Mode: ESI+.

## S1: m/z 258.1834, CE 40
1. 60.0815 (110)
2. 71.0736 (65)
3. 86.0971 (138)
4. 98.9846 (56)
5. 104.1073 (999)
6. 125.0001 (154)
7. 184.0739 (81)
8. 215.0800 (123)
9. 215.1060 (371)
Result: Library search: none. No confident formula. The spectrum may be mixed. It comes off at 635 s.

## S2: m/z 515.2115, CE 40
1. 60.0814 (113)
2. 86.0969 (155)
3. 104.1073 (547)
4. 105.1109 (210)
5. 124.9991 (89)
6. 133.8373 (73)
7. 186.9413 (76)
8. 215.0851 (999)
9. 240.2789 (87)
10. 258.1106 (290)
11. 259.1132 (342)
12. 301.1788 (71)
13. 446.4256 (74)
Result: [2M+H]+ of C8H20NO6P; best candidate, uncertain: Glycero-3-phosphocholine, C[N+](C)(C)CCOP(=O)([O-])OCC(O)CO. Likely class: Glycerophospholipids. Another ion of the same compound would help confirm this. It comes off at 635 s.
Assigned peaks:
  60.0814 = C3H10N+
  86.0969 = C5H12N+
  104.1073 = C5H14NO+
  124.9991 = C4HN2O3+
  258.1106 = C8H21NO6P+
  301.1788 = C12H30O6P+

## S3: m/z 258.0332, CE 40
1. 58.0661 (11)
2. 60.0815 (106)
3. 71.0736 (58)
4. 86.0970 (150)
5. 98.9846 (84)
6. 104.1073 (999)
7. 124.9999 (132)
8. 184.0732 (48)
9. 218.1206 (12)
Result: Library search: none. No confident formula. The spectrum may be mixed. It comes off at 639 s.

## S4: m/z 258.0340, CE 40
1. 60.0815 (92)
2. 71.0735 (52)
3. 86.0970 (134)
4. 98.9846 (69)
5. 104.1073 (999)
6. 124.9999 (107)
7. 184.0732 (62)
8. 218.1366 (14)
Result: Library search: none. No confident formula. The spectrum may be mixed. It comes off at 640 s.

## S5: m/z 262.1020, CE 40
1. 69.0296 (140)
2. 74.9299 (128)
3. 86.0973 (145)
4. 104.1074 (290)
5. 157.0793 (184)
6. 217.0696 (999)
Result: Likely multiply charged ion. Another ion of the same compound would help confirm this. It comes off at 642 s.

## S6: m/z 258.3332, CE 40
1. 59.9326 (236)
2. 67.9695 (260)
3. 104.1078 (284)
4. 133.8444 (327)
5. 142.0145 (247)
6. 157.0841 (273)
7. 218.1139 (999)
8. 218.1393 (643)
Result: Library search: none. No confident formula. The spectrum may be mixed. It comes off at 643 s.

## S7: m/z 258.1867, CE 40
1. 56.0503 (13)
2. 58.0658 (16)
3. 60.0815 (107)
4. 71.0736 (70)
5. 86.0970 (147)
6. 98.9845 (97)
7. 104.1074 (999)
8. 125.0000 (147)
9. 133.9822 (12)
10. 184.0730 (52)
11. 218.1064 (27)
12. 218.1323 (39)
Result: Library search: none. No confident formula. The spectrum may be mixed. It comes off at 644 s.

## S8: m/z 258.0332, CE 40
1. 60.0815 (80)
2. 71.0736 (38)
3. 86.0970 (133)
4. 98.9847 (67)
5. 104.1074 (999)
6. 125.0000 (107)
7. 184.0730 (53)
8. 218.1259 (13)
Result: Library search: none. No confident formula. The spectrum may be mixed. It comes off at 647 s.

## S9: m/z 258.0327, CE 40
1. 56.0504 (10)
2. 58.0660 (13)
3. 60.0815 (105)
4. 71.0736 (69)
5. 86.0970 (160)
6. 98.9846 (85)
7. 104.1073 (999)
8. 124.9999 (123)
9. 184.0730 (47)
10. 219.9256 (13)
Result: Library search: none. No confident formula. The spectrum may be mixed. It comes off at 649 s.

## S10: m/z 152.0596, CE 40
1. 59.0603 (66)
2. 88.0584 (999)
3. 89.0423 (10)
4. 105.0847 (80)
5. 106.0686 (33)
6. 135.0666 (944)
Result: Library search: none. No confident formula. The spectrum may be mixed. It comes off at 667 s.

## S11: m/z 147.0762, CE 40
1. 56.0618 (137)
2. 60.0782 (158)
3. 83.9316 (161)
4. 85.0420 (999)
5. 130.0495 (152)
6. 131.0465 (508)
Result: Composition C5H11N2O3+; not identified further. Much of the strong signal is not assigned to this ion. It comes off at 669 s.

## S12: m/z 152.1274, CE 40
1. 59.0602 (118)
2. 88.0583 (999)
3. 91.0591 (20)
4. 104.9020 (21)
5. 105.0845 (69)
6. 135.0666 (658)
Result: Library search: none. No confident formula. The spectrum may be mixed. It comes off at 674 s.

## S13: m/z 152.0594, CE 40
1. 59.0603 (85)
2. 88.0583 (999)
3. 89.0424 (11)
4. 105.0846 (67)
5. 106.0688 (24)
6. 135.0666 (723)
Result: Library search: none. No confident formula. The spectrum may be mixed. It comes off at 678 s.

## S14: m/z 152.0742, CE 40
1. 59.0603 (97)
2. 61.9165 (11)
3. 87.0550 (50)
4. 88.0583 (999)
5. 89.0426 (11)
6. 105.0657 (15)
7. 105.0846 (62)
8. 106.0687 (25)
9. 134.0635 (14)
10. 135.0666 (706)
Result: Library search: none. No confident formula. Mass differences fit CH2O2 + H2O to 88.0583. The spectrum may be mixed. It comes off at 682 s.

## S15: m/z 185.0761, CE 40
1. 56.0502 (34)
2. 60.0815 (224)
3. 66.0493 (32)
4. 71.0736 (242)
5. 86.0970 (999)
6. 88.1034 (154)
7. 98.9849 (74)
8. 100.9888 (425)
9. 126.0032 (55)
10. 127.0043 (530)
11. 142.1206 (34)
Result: [M]+ of C5H15NO4P, probably Phosphocholine, C[N+](C)(C)CCOP(=O)([O-])O. The selected precursor is its M+1 isotope peak. It comes off at 683 s.

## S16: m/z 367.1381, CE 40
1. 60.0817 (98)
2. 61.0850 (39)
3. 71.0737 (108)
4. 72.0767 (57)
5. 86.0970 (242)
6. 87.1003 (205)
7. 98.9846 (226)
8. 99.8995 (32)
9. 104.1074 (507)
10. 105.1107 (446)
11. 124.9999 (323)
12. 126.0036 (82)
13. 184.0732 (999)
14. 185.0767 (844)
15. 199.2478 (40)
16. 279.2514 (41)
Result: Best ion formula, uncertain: C10H29N2O8P2+. It comes off at 685 s.
Assigned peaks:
  60.0817 = C3H10N+
  86.0970 = C5H12N+
  98.9846 = H4O4P+
  104.1074 = C5H14NO+
  124.9999 = C2H6O4P+
  184.0732 = C5H15NO4P+ loss of C5H14NO4P

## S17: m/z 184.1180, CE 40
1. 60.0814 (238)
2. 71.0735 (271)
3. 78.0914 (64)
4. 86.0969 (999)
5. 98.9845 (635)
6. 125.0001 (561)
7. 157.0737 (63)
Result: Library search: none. No confident formula. The spectrum may be mixed. It comes off at 685 s.

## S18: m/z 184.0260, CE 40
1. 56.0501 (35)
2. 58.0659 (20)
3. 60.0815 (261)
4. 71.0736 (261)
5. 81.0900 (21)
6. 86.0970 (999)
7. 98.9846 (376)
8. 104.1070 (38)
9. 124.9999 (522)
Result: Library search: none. No confident formula. The spectrum may be mixed. It comes off at 685 s.

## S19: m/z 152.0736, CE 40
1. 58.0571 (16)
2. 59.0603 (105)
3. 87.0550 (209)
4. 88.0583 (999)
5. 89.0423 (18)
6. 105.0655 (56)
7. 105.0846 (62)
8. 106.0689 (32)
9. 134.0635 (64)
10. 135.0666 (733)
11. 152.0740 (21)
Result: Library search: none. No confident formula. Mass differences fit CH2O2 + H2O to 88.0583. The spectrum may be mixed. It comes off at 686 s.

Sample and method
Acquired on: Thermo Q Exactive Orbitrap
Study design: Cell culture medium (DMEM with 10% fetal bovine serum) was treated with or without hydrogen peroxide to find catabolic products of tryptophan. The metabolomes of treated and untreated medium were compared by untargeted LC-MS.
This injection: material: DMEM with 10% fetal bovine serum; run type: medium control; chromatography: HILIC; SeQuant ZIC-pHILIC 5um polymer, 150x2.1mm; group: +DON
Data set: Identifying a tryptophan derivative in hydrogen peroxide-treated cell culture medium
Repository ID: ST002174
